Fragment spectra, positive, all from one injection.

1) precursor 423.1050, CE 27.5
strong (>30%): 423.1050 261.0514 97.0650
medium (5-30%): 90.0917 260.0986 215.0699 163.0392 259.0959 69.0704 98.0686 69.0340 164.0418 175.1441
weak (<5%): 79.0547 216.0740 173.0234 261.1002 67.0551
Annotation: Losses from the precursor: C6H10O5 to 261.0514. Ion formula probably C21H20NaO8+.

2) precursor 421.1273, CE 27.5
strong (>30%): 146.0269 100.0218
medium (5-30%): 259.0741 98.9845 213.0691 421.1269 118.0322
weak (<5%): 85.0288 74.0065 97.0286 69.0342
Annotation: Losses from the precursor: C6H10O5 to 259.0741. Tentative formulas, best first: C16H25N2O9S+ 0.40. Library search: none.

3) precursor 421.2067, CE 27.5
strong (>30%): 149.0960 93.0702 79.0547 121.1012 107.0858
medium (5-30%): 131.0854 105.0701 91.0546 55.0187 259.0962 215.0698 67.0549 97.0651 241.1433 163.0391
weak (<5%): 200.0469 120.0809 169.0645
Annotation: Tentative formulas, best first: C19H33O10+ 0.90. Top candidate: [M+H]+ of C19H32O10. If C19H33O10+: main product ions: 149.0960 C10H13O+, 131.0854 C10H11+, 121.1012 C9H13+, 107.0858 C8H11+, 93.0702 C7H9+, 79.0547 C6H7+. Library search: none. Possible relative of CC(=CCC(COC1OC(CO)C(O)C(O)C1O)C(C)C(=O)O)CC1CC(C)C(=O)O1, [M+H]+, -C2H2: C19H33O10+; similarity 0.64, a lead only.

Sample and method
Study organism: Alsophila spinulosa
Acquired on: Q Exactive
Dataset: Reference metabolome of Alsophila spinulosa, several tissues, redundant spectra removed
